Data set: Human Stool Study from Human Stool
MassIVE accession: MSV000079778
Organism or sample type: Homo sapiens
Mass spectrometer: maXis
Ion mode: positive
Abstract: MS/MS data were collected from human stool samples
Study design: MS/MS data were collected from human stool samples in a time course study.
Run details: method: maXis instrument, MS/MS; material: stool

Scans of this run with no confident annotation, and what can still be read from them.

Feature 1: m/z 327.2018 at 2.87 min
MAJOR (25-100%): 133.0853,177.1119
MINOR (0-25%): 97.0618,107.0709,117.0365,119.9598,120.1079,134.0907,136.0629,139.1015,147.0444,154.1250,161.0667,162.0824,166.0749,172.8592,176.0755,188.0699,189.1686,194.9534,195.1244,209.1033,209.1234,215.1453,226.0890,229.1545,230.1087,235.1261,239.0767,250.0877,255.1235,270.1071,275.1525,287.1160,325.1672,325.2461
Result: Tentatively heptaethylene glycol, OCCOCCOCCOCCOCCOCCOCCO (C14H30O8, [M+H]+). Some main peaks are unassigned, so the spectrum may be mixed.

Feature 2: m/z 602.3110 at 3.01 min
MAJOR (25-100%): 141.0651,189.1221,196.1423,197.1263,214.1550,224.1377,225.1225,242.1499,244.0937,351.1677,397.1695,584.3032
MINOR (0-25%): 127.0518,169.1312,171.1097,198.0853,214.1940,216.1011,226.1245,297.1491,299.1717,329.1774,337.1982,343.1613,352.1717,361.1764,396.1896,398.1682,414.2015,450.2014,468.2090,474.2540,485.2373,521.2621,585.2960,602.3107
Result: C25H44N7O10+; most likely C25H43N7O10 as [M+H]+. No structure assigned. This scan alone may not settle the call. (p = 0.91).
Fragment ions: 127.0518 C5H7N2O2+; 141.0651 C6H9N2O2+; 189.1221 C8H17N2O3+; 214.1550 C10H20N3O2+; 224.1377 C11H18N3O2+; 225.1225 C11H17N2O3+; 242.1499 C11H20N3O3+; 398.1682 C16H24N5O7+; 584.3032 C25H42N7O9+ (loss of H2O); 602.3107 precursor

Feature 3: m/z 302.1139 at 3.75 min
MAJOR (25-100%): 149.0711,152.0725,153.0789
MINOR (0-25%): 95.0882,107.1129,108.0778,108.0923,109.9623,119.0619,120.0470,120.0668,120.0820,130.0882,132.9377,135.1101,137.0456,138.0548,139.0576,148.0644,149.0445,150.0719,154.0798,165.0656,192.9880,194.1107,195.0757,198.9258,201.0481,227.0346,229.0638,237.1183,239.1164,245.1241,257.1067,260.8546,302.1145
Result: C15H16N3O4+; most likely C15H15N3O4 as [M+H]+. No structure assigned. This scan alone may not settle the call. (p = 0.76).
Fragment ions: 119.0619 C7H7N2+; 120.0820 C8H10N+; 138.0548 C7H8NO2+; 149.0711 C8H9N2O+; 165.0656 C8H9N2O2+; 195.0757 C9H11N2O3+; 227.0346 C13H7O4+ (loss of C2H9N3); 302.1145 precursor
Possible structures for C15H15N3O4 [M+H]+ (probability): Cc1ncc(CO)c(C=NNc2ccc(C(=O)O)cc2)c1O (0.43); Cc1ncc(CO)c(C=NN=Cc2ccc(O)c(O)c2)c1O (0.05); Cc1ncc(CO)c(C=NNC(=O)c2ccc(O)cc2)c1O (0.03); other (0.49)
